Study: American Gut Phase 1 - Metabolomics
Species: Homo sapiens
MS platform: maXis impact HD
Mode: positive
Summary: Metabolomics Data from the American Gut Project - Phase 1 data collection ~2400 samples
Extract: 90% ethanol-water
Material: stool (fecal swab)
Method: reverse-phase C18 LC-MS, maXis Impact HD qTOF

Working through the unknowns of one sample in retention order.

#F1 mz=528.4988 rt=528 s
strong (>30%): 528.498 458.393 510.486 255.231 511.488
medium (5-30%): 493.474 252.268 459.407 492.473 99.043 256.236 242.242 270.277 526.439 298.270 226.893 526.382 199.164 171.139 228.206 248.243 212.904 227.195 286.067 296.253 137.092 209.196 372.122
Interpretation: Ion formula probably C32H66NO4+.

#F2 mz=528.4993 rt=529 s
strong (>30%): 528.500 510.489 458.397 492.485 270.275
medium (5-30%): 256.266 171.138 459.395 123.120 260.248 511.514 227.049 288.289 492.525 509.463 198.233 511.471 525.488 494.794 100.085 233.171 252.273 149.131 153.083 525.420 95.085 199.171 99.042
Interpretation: Ion formula probably C32H66NO4+.

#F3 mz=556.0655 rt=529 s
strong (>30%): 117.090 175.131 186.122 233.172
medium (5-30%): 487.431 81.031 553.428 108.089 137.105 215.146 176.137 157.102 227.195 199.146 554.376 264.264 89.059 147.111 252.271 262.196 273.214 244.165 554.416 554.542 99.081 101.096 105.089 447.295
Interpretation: Low-mass fragments fit 157.102 C12H13+, 147.111 C6H15N2O2+, 105.089 C5H13O2+, 89.059 C4H9O2+. No formula scored well. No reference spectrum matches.

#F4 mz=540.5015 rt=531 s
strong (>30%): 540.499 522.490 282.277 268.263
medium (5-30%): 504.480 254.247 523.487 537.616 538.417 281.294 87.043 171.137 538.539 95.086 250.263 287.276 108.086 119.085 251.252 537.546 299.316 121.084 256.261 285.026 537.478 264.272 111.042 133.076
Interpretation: Ion formula probably C33H66NO4+.
Annotated peaks: 87.043 = C4H7O2+ | 95.086 = C7H11+ | 119.085 = C9H11+ | 171.137 = C10H19O2+ | 254.247 = C16H32NO+ | 256.261 = C16H34NO+ | 268.263 = C17H34NO+ | 282.277 = C18H36NO+ | 504.480 = C33H62NO2+ | 522.490 = C33H64NO3+ | 540.499 = C33H66NO4+ precursor

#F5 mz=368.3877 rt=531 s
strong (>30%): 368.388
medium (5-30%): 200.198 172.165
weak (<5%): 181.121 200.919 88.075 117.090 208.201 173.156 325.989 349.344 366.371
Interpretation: Ion formula probably C24H50NO+.

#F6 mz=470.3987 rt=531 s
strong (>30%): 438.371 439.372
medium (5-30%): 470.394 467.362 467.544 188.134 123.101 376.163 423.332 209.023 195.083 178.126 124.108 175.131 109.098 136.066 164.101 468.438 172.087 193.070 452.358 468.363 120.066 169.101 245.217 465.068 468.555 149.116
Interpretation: Ion formula probably C31H52NO2+.
Annotated peaks: 169.101 = C13H13+ | 438.371 = C30H48NO+ | 470.394 = C31H52NO2+ precursor

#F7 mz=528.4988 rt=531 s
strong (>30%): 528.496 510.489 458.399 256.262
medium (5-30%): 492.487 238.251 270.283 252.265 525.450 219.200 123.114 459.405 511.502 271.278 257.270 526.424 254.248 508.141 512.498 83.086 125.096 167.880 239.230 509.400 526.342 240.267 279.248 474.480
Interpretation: Probably Cer 32:0;O3, C32H65NO4, as [M+H]+.

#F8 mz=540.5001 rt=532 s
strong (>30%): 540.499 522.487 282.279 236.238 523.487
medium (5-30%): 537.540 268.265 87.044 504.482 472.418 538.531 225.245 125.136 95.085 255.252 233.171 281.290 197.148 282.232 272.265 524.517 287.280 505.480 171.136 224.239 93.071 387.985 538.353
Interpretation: Ion formula probably C33H66NO4+.

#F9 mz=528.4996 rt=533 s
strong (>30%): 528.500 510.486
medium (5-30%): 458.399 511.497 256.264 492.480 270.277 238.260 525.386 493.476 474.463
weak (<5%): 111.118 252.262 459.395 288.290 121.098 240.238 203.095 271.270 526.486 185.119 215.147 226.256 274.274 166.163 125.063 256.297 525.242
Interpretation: C32H66NO4+; most likely C32H65NO4 as [M+H]+. No structure assigned.
Annotated peaks: 111.118 = C8H15+ | 256.264 = C16H34NO+ | 270.277 = C17H36NO+ | 274.274 = C16H36NO2+ | 288.290 = C17H38NO2+ | 474.463 = C32H60NO+ | 492.480 = C32H62NO2+ | 510.486 = C32H64NO3+ | 528.500 = C32H66NO4+ precursor

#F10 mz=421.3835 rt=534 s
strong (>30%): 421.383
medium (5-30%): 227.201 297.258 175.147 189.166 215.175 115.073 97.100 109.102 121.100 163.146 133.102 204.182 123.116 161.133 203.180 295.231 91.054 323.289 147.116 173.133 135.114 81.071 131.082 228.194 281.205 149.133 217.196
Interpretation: Ion formula probably C31H49+. This scan alone may not settle the call.

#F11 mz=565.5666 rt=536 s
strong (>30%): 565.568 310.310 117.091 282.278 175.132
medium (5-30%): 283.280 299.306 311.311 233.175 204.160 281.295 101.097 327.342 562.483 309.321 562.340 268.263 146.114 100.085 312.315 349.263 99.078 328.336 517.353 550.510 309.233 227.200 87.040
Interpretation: [M+H]+ of C36H72N2O2; probably N-[2-(hexadecanoylamino)ethyl]octadecanamide, CCCCCCCCCCCCCCCCCC(=O)NCCNC(=O)CCCCCCCCCCCCCCC or a near isomer. Likely class: Fatty Acyls.
Structure candidates for C36H72N2O2 [M+H]+, most likely first: 76% N-[2-(hexadecanoylamino)ethyl]octadecanamide, CCCCCCCCCCCCCCCCCC(=O)NCCNC(=O)CCCCCCCCCCCCCCC | 24% none of these
Annotated peaks: 101.097 = C6H13O+ | 117.091 = C6H13O2+ | 227.200 = C14H27O2+ | 268.263 = C17H34NO+ | 281.295 = C18H37N2+ | 282.278 = C18H36NO+ | 299.306 = C18H39N2O+ | 310.310 = C20H40NO+ | 565.568 = C36H73N2O2+ precursor

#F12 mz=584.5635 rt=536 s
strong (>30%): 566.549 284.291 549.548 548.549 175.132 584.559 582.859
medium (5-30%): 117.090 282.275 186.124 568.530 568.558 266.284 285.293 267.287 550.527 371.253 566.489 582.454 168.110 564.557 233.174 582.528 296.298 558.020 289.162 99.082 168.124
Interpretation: Ion formula probably C36H74NO4+.

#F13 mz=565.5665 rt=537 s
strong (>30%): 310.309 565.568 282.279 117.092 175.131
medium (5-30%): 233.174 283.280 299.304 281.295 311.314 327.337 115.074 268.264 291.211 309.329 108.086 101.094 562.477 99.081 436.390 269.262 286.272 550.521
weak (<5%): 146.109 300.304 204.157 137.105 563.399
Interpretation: [M+H]+ of C36H72N2O2; probably N-[2-(hexadecanoylamino)ethyl]octadecanamide, CCCCCCCCCCCCCCCCCC(=O)NCCNC(=O)CCCCCCCCCCCCCCC or a near isomer.
Structure candidates for C36H72N2O2 [M+H]+, most likely first: 76% N-[2-(hexadecanoylamino)ethyl]octadecanamide, CCCCCCCCCCCCCCCCCC(=O)NCCNC(=O)CCCCCCCCCCCCCCC | 24% none of these
Annotated peaks: 99.081 = C6H11O+ | 115.074 = C6H11O2+ | 117.092 = C6H13O2+ | 268.264 = C17H34NO+ | 281.295 = C18H37N2+ | 282.279 = C18H36NO+ | 286.272 = C17H36NO2+ | 299.304 = C18H39N2O+ | 310.309 = C20H40NO+ | 327.337 = C20H43N2O+ | 565.568 = C36H73N2O2+ precursor

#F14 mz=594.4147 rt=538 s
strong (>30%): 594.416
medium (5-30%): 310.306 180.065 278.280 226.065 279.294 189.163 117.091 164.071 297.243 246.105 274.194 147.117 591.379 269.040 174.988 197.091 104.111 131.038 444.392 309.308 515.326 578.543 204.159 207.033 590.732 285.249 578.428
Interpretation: Low-mass fragments fit 147.117 C11H15+. No formula scored well. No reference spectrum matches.

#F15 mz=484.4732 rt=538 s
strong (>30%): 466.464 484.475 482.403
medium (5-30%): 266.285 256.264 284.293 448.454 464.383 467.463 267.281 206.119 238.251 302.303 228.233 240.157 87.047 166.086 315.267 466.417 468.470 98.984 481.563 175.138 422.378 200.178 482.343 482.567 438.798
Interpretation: C30H62NO3+; most likely C30H61NO3 as [M+H]+. No structure assigned.
Annotated peaks: 228.233 = C14H30NO+ | 238.251 = C16H32N+ | 256.264 = C16H34NO+ | 266.285 = C18H36N+ | 284.293 = C18H38NO+ | 302.303 = C18H40NO2+ | 466.464 = C30H60NO2+ | 484.475 = C30H62NO3+ precursor

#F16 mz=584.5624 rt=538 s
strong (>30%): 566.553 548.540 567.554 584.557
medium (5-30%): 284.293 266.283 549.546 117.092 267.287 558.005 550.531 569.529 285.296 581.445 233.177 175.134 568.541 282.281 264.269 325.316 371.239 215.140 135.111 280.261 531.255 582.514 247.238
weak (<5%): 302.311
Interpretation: A weak lead: Cer 36:0;O3, C36H73NO4, [M+H]+.
Annotated peaks: 117.092 = C6H13O2+ | 264.269 = C18H34N+ | 266.283 = C18H36N+ | 280.261 = C18H34NO+ | 282.281 = C18H36NO+ | 284.293 = C18H38NO+ | 548.540 = C36H70NO2+ | 566.553 = C36H72NO3+ | 584.557 = C36H74NO4+ precursor

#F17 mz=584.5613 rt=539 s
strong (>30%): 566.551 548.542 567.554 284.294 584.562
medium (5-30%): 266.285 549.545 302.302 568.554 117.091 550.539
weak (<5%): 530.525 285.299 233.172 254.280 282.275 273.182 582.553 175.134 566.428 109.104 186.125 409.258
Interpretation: A weak lead: Cer 36:0;O3, C36H73NO4, [M+H]+.
Annotated peaks: 117.091 = C6H13O2+ | 266.285 = C18H36N+ | 284.294 = C18H38NO+ | 302.302 = C18H40NO2+ | 530.525 = C36H68NO+ | 548.542 = C36H70NO2+ | 566.551 = C36H72NO3+ | 584.562 = C36H74NO4+ precursor

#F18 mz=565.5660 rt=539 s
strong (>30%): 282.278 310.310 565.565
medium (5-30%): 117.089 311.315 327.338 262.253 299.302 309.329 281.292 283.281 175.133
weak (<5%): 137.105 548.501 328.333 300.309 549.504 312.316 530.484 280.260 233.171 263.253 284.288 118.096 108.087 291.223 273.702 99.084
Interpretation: [M+H]+ of C36H72N2O2; probably N-[2-(hexadecanoylamino)ethyl]octadecanamide, CCCCCCCCCCCCCCCCCC(=O)NCCNC(=O)CCCCCCCCCCCCCCC or a near isomer. Likely class: Fatty Acyls.
Structure candidates for C36H72N2O2 [M+H]+, most likely first: 77% N-[2-(hexadecanoylamino)ethyl]octadecanamide, CCCCCCCCCCCCCCCCCC(=O)NCCNC(=O)CCCCCCCCCCCCCCC | 23% none of these
Annotated peaks: 117.089 = C6H13O2+ | 262.253 = C18H32N+ | 281.292 = C18H37N2+ | 282.278 = C18H36NO+ | 299.302 = C18H39N2O+ | 310.310 = C20H40NO+ | 327.338 = C20H43N2O+ | 565.565 = C36H73N2O2+ precursor

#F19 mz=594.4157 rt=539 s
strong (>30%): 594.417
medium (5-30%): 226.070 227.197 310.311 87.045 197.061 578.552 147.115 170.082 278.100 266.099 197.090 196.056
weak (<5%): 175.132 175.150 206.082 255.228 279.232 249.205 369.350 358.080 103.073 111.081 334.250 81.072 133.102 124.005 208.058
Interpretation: Low-mass fragments fit 133.102 C10H13+, 111.081 C7H11O+, 87.045 C4H7O2+. No formula scored well. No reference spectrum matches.
